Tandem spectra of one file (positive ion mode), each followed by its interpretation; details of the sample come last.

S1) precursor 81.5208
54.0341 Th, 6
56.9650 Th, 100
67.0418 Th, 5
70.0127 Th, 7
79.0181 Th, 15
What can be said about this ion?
Not annotated. Collision energy 30.

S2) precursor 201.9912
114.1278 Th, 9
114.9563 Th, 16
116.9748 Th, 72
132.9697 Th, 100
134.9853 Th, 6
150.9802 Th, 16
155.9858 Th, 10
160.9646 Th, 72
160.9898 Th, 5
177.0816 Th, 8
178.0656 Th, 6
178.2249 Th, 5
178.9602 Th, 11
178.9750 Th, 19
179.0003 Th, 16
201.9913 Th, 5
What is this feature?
Reads as inorganic or metal-containing ion. Collision energy 20.

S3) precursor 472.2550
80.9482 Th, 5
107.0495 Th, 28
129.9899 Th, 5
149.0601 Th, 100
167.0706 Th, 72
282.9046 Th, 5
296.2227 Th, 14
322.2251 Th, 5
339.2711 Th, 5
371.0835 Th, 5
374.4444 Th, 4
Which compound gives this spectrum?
C23H38NO9+; most likely C23H34O9 as [M+NH4]+. No structure assigned. Collision energy 25.
Candidates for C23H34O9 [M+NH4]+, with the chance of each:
CC(C)(C)c1cc(CCC(=O)OC2OC(C(=O)O)C(O)C(O)C2O)cc(C(C)(C)C)c1O (in silico) (19%)
none of these (81%)
Annotated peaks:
m/z 296.2227 C17H30NO3+
m/z 167.0706 C9H11O3+
m/z 149.0601 C9H9O2+
m/z 107.0495 C7H7O+

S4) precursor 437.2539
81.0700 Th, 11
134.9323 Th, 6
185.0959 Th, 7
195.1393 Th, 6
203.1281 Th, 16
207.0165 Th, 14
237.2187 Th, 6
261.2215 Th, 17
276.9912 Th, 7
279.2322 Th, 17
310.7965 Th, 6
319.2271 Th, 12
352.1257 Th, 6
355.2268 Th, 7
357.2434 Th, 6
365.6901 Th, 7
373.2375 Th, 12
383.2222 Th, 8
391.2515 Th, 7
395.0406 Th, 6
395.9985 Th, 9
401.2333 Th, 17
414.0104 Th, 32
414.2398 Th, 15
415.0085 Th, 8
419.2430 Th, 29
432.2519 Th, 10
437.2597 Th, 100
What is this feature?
Precursor loses H2O to 419.2430, 2 H2O to 401.2333, CH2O2 + H2O to 373.2375, C6H8O6 to 261.2215. Fragments with one fitting formula: 81.0700 C6H9+. Collision energy 20.

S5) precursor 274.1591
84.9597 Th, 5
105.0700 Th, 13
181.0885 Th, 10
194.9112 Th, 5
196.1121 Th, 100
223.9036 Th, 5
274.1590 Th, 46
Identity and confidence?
Formula candidates: C20H20N+ (score 0.91, explains 48%). Top candidate: [M+H]+ of C20H19N. Under C20H20N+: assigned ions: 196.1121 C14H14N+, 105.0700 C8H9+. Precursor loses C6H6 to 196.1121. Collision energy 25.

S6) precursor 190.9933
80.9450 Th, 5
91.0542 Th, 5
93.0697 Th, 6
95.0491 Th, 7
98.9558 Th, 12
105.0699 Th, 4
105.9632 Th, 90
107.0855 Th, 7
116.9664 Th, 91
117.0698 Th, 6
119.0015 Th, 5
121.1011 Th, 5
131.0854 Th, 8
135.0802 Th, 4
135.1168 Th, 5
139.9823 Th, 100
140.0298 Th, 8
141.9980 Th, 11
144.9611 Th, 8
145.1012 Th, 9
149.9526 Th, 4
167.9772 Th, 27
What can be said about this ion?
Reads as inorganic or metal-containing ion. Collision energy 30.

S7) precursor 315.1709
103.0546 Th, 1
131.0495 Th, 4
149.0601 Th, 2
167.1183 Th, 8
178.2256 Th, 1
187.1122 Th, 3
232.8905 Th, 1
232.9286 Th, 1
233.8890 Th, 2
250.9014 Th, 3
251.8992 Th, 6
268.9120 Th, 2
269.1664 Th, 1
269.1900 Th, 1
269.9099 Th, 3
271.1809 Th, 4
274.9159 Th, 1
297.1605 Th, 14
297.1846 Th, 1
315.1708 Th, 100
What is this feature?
Ion formula probably C18H23N2O3+. Collision energy 15.
Candidates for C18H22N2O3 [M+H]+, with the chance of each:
CC1=CC(O)N(CCCCNC(=O)C=Cc2ccccc2)C1=O (16%)
none of these (84%)
Annotated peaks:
m/z 315.1708 precursor
m/z 297.1605 C18H21N2O2+ loss of H2O
m/z 271.1809 C17H23N2O+ loss of CO2
m/z 187.1122 C13H15O+
m/z 167.1183 C9H15N2O+
m/z 149.0601 C9H9O2+
m/z 131.0495 C9H7O+
m/z 103.0546 C8H7+

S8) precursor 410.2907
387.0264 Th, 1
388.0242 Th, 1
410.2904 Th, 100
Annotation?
Ion formula C23H40NO5+; adduct and structure open. This scan alone may not settle the call. Collision energy 15.

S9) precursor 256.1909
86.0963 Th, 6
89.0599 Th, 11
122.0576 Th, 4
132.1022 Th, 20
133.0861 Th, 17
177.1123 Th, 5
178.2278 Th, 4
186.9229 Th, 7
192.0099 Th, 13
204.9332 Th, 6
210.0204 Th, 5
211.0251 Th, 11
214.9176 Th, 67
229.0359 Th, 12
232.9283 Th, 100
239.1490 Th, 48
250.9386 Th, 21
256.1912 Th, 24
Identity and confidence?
Ion formula C14H26NO3+; adduct and structure open. This scan alone may not settle the call. Much of the strong signal is not assigned to this ion. Collision energy 15.

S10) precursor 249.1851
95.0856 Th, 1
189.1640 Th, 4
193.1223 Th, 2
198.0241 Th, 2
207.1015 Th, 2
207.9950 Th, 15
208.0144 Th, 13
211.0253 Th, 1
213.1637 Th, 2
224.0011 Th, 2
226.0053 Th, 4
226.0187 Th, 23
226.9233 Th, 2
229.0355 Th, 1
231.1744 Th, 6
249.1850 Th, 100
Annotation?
Ion formula probably C16H25O2+. Collision energy 10.

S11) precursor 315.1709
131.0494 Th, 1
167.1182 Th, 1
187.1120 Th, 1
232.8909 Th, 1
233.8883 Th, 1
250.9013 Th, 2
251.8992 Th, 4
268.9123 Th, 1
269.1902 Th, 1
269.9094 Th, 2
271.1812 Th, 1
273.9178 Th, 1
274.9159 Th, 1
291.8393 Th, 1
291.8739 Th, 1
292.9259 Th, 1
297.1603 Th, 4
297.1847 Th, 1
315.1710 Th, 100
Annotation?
Ion formula probably C18H23N2O3+. Collision energy 10.

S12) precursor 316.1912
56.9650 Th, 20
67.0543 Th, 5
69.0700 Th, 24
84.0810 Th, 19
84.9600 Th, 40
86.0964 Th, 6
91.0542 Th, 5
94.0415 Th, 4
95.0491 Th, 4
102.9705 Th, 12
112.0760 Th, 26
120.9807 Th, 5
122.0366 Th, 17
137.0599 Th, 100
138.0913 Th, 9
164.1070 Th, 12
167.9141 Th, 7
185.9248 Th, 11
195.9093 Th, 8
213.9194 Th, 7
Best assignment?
C19H26NO3+; most likely C19H25NO3 as [M+H]+. No structure assigned. Collision energy 60.
Annotated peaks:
m/z 164.1070 C10H14NO+
m/z 138.0913 C8H12NO+
m/z 137.0599 C8H9O2+
m/z 122.0366 C7H6O2+•
m/z 112.0760 C6H10NO+
m/z 95.0491 C6H7O+
m/z 91.0542 C7H7+
m/z 86.0964 C5H12N+
m/z 84.0810 C5H10N+
m/z 69.0700 C5H9+
m/z 67.0543 C5H7+

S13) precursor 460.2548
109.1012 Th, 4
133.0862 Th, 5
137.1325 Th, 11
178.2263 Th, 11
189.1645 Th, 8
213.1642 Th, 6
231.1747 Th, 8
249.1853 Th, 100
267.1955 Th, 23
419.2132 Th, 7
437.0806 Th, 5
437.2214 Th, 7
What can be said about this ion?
C22H38NO9+; most likely C22H34O9 as [M+NH4]+. No structure assigned. Collision energy 15.
Annotated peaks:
m/z 267.1955 C16H27O3+
m/z 249.1853 C16H25O2+
m/z 231.1747 C16H23O+
m/z 213.1642 C16H21+
m/z 189.1645 C14H21+
m/z 137.1325 C10H17+
m/z 133.0862 C6H13O3+
m/z 109.1012 C8H13+

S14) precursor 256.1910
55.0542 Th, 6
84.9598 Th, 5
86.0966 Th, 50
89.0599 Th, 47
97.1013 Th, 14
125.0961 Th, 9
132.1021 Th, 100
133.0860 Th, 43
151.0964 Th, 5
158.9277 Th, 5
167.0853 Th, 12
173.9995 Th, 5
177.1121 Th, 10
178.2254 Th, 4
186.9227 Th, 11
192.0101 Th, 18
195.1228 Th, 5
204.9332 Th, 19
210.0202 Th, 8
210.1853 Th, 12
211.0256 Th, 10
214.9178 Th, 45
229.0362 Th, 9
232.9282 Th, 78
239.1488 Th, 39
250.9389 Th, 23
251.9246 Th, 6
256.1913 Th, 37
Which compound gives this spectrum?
C14H26NO3+; most likely C14H25NO3 as [M+H]+. No structure assigned. Likely class: Carboxylic acids and derivatives. Collision energy 20.
Annotated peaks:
m/z 256.1913 precursor
m/z 210.1853 C13H24NO+ loss of CH2O2
m/z 132.1021 C6H14NO2+
m/z 125.0961 C8H13O+
m/z 97.1013 C7H13+
m/z 86.0966 C5H12N+
m/z 55.0542 C4H7+

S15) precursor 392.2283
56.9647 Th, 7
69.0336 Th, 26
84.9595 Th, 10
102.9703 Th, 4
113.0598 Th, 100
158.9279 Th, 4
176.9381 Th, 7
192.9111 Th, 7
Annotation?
Formula candidates: C18H34NO8+ (score 0.16, explains 39%). Fragments with one fitting formula: 113.0598 C6H9O2+, 69.0336 C4H5O+. Collision energy 60.

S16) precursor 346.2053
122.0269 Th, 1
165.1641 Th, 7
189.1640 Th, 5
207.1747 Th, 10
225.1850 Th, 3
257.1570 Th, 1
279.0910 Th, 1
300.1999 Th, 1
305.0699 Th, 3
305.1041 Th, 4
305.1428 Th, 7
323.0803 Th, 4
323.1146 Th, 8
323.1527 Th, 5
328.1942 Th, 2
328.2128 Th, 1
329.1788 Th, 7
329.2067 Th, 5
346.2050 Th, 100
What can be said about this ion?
Ion formula probably C17H32NO4S+. Collision energy 10.

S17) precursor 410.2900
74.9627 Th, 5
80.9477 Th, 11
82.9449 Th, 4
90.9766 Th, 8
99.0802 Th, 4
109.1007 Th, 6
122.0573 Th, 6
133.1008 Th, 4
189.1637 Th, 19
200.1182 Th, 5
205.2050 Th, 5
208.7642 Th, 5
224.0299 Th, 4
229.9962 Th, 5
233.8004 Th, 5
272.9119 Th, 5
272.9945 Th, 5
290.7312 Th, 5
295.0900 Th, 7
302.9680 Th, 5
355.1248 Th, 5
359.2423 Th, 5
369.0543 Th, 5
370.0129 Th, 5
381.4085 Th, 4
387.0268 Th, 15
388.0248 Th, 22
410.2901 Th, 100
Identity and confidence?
Ion formula C23H40NO5+; adduct and structure open. This scan alone may not settle the call. Collision energy 25.

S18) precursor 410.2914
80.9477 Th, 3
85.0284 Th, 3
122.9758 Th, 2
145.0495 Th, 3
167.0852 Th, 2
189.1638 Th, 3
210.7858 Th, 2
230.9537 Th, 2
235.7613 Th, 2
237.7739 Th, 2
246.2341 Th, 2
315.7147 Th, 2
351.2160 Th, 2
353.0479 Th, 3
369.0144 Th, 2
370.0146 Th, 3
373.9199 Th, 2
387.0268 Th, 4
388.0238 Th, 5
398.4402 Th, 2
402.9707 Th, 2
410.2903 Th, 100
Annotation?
Ion formula C23H40NO5+; adduct and structure open. This scan alone may not settle the call. Collision energy 20.

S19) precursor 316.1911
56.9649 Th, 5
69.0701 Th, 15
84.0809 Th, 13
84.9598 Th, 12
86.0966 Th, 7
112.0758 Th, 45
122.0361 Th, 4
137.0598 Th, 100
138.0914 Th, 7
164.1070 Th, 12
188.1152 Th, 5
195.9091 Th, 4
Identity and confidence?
C19H26NO3+; most likely C19H25NO3 as [M+H]+. No structure assigned. Collision energy 50.
Candidates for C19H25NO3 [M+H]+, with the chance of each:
COc1cc(CCC=CC=CC(=O)N2CCCCC2)ccc1O (in silico) (18%)
none of these (82%)
Annotated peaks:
m/z 164.1070 C10H14NO+
m/z 138.0914 C8H12NO+
m/z 137.0598 C8H9O2+
m/z 112.0758 C6H10NO+
m/z 86.0966 C5H12N+
m/z 84.0809 C5H10N+
m/z 69.0701 C5H9+

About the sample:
Organism listed for the study: Homo sapiens
Dataset: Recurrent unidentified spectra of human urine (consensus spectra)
